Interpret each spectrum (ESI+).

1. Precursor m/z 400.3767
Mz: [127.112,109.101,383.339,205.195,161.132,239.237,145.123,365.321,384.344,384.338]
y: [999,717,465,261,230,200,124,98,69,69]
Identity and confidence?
Best ion formula, uncertain: C24H50NO3+. Confidence 0.59. Elutes at 941 s.
Peak assignments: 239.237 C16H31O+; 145.123 C8H17O2+; 127.112 C8H15O+; 109.101 C8H13+

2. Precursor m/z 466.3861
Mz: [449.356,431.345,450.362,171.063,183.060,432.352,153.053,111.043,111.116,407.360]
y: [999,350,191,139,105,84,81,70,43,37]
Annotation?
Likely formula C28H48O4 ([M+NH4]+, ion C28H52NO4+). Confidence 0.87. Elutes at 932 s.
Peak assignments: 449.356 C28H49O4+; 171.063 C8H11O4+; 153.053 C8H9O3+; 111.116 C8H15+; 111.043 C6H7O2+

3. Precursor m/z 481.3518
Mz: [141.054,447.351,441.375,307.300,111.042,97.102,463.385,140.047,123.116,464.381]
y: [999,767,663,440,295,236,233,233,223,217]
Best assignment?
Small ions: 97.102 C7H13+. Elutes at 912 s.

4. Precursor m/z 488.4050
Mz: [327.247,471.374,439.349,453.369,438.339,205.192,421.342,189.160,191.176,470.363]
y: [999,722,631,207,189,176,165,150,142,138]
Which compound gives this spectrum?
Composition C31H54NO3+; not identified further. This scan alone may not settle the call. Some main peaks are unassigned, so the spectrum may be mixed. Elutes at 967 s.

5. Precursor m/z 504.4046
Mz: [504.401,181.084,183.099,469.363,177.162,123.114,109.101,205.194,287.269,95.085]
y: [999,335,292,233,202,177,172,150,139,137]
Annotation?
Best ion formula, uncertain: C31H54NO4+. Confidence 0.54. Elutes at 952 s.
Peak assignments: 504.401 C31H54NO4+ precursor; 469.363 C31H49O3+; 183.099 C10H15O3+; 181.084 C10H13O3+; 109.101 C8H13+; 95.085 C7H11+

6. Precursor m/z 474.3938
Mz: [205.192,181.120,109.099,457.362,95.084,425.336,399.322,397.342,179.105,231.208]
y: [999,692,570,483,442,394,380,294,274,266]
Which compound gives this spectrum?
Best ion formula, uncertain: C30H52NO3+. Confidence 0.66. Elutes at 1009 s.
Peak assignments: 457.362 C30H49O3+; 425.336 C29H45O2+; 399.322 C27H43O2+; 397.342 C28H45O+; 231.208 C17H27+; 179.105 C11H15O2+; 109.099 C8H13+; 95.084 C7H11+

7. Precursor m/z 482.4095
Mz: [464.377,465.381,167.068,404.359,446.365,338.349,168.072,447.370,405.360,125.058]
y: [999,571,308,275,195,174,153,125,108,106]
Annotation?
Precursor loses NH3 to 465.381, H2O + NH3 to 447.370, C6H6 to 404.359. Elutes at 953 s.

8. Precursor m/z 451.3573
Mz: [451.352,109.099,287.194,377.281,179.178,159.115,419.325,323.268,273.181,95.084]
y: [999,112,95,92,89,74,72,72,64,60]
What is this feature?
Unknown. Elutes at 977 s.

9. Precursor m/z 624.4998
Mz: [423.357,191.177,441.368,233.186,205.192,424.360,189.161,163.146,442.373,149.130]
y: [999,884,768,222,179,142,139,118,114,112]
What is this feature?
Best ion formula, uncertain: C40H66NO4+. Confidence 0.59. Elutes at 1014 s.
Peak assignments: 441.368 C30H49O2+; 423.357 C30H47O+; 163.146 C12H19+

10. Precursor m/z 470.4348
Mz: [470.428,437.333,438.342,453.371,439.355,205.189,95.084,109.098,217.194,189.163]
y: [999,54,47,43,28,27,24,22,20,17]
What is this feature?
No confident match or formula. Elutes at 964 s.

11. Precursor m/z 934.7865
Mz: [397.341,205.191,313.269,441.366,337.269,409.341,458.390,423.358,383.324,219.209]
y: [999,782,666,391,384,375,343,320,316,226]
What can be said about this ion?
Best ion formula, uncertain: C60H104NO6+. Some main peaks are unassigned, so the spectrum may be mixed. Elutes at 982 s.

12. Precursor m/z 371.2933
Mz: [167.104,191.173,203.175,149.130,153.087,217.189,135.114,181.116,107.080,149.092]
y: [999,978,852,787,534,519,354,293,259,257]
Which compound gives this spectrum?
Candidate ion formulas, none certain: C20H39N2O4+, score 0.10. Elutes at 904 s.

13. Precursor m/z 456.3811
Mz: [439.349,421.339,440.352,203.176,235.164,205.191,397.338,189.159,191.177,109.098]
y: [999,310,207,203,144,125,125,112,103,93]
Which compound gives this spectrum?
Candidate ion formulas, none certain: C25H50N3O4+, score 0.17. Elutes at 890 s.

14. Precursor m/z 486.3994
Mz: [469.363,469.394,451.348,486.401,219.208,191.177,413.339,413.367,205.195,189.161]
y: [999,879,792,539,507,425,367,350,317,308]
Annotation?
Best ion formula, uncertain: C29H55ClNO2+. What was isolated is the M+2 isotope of that ion. Elutes at 1006 s.

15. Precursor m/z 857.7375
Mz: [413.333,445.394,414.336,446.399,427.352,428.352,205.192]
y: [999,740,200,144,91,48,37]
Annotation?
Best ion formula, uncertain: C58H97O4+. This ion alone may not settle the call. Some main peaks are unassigned, so the spectrum may be mixed. Elutes at 893 s.

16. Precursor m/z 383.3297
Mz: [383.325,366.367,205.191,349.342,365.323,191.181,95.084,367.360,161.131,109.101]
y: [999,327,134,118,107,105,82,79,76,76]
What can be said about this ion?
Best ion formula, uncertain: C27H43O+. Elutes at 953 s.

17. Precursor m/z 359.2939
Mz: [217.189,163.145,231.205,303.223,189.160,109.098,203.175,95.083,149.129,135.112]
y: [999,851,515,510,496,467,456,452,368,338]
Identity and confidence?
No annotation. Elutes at 903 s.

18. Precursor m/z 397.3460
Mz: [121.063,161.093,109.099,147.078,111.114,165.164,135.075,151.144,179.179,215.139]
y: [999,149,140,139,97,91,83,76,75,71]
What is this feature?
Small ions: 165.164 C12H21+. Candidate ion formulas, none certain: C23H45N2O3+, score 0.12. Elutes at 997 s.

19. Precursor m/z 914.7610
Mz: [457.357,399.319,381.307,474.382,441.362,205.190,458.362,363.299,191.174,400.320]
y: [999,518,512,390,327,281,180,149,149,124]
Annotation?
Best ion formula, uncertain: C53H105NO8P+. Confidence 0.57. Elutes at 907 s.
Peak assignments: 363.299 C20H44O3P+

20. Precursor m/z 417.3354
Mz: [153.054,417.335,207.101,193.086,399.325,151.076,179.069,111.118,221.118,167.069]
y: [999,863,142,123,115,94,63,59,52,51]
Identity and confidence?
Likely formula C27H44O3 ([M+H]+, ion C27H45O3+). This scan alone may not settle the call. Confidence 0.77. Elutes at 944 s.
Candidates for C27H44O3 [M+H]+, with the chance of each: 0.33 Octadecyl cis-p-coumarate, CCCCCCCCCCCCCCCCCCOC(=O)C=Cc1ccc(O)cc1; 0.12 3-(4-octadecoxyphenyl)prop-2-enoic acid, CCCCCCCCCCCCCCCCCCOc1ccc(C=CC(=O)O)cc1; 0.55 something else
Peak assignments: 417.335 C27H45O3+ precursor; 399.325 C27H43O2+; 221.118 C13H17O3+; 207.101 C12H15O3+; 193.086 C11H13O3+; 179.069 C10H11O3+; 167.069 C9H11O3+; 153.054 C8H9O3+; 151.076 C9H11O2+; 111.118 C8H15+

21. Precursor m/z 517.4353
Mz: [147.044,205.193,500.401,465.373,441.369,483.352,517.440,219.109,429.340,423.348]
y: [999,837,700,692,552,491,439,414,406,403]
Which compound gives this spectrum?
Best ion formula, uncertain: C32H57N2O3+. This ion alone may not settle the call. Elutes at 952 s.

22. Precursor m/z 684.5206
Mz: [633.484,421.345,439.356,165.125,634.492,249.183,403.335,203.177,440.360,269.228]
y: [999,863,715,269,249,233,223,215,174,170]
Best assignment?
Best ion formula, uncertain: C42H70NO6+. Confidence 0.54. Elutes at 915 s.
Peak assignments: 439.356 C30H47O2+; 421.345 C30H45O+; 403.335 C30H43+; 269.228 C20H29+; 249.183 C16H25O2+; 165.125 C11H17O+

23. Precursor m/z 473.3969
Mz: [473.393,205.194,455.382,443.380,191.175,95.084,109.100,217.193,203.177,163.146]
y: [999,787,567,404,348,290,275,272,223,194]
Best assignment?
Likely formula C31H52O3 ([M+H]+, ion C31H53O3+). Confidence 0.75. Elutes at 1016 s.
Peak assignments: 473.393 C31H53O3+ precursor; 109.100 C8H13+; 95.084 C7H11+

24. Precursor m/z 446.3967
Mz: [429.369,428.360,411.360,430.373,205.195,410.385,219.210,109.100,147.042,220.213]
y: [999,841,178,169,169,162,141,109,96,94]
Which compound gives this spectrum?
Best ion formula, uncertain: C29H52NO2+. Confidence 0.54. Elutes at 917 s.
Peak assignments: 429.369 C29H49O2+; 411.360 C29H47O+; 219.210 C16H27+; 109.100 C8H13+

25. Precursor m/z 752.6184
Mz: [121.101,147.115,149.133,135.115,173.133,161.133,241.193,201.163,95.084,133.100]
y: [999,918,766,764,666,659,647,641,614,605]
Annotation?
Candidate ion formulas, none certain: C48H82NO5+, score 0.13. Elutes at 924 s.

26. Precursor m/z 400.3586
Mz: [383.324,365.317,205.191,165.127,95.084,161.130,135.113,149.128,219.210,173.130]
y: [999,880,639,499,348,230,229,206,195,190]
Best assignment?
Best ion formula, uncertain: C27H46NO+. Elutes at 989 s.

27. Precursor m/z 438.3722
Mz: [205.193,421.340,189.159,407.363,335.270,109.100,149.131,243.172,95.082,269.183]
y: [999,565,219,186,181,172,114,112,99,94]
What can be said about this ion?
Best ion formula, uncertain: C30H48NO+. This scan alone may not settle the call. Confidence 0.78. Elutes at 974 s.
Peak assignments: 335.270 C25H35+; 243.172 C17H23O+; 109.100 C8H13+

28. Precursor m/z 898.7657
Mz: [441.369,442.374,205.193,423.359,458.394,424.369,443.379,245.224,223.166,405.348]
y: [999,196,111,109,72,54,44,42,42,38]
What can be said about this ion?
Best ion formula, uncertain: C60H100NO4+. This ion alone may not settle the call. Confidence 0.61. Elutes at 947 s.
Peak assignments: 458.394 C30H52NO2+; 441.369 C30H49O2+; 423.359 C30H47O+; 245.224 C18H29+; 223.166 C14H23O2+

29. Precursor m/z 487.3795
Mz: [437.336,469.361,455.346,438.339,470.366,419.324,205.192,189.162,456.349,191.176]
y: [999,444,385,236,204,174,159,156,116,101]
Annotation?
Best ion formula, uncertain: C31H51O4+. Confidence 0.63. Elutes at 945 s.
Peak assignments: 469.361 C31H49O3+; 455.346 C30H47O3+; 437.336 C30H45O2+

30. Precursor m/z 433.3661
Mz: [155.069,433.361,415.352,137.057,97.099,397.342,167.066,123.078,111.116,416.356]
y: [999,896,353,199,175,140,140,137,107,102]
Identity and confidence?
Precursor loses H2O to 415.352, 2 H2O to 397.342. Candidate ion formulas, none certain: C23H49N2O5+, score 0.69; C26H50NaO3+, score 0.12. The first would be C23H48N2O5 as [M+H]+. Assuming C23H49N2O5+: fragment formulas: 415.352 C23H47N2O4+, 397.342 C23H45N2O3+, 167.066 C4H11N2O5+, 155.069 C8H11O3+, 123.078 C3H11N2O3+, 111.116 C8H15+, 97.099 C7H13+. Elutes at 998 s.

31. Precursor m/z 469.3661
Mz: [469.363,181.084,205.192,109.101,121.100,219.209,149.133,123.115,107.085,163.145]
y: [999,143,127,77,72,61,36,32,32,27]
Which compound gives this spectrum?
Best ion formula, uncertain: C31H49O3+. Confidence 0.54. Elutes at 1010 s.
Peak assignments: 469.363 C31H49O3+ precursor; 219.209 C16H27+; 181.084 C10H13O3+; 123.115 C9H15+; 109.101 C8H13+; 107.085 C8H11+

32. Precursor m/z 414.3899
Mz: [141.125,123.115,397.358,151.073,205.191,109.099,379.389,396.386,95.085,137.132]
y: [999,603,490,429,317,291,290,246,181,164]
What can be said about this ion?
Unassigned. Elutes at 978 s.

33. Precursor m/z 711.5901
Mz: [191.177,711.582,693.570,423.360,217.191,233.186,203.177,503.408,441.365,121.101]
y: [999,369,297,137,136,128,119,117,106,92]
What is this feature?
Best ion formula, uncertain: C46H79O5+. Confidence 0.57. Elutes at 999 s.
Peak assignments: 503.408 C32H55O4+; 423.360 C30H47O+

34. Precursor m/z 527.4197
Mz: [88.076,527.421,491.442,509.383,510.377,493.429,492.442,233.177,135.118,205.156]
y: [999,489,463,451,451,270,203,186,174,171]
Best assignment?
Precursor loses H2S to 493.429, HCl to 491.442. Small ions: 135.118 C10H15+, 88.076 C4H10NO+. Elutes at 927 s.

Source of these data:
Species: Euphorbia platyclada
MS platform: Maxis II q-TOF
Preparation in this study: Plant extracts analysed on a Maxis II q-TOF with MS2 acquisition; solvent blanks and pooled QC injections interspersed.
Study: Various plant parts
Tags: Euphorbia, LC-MS
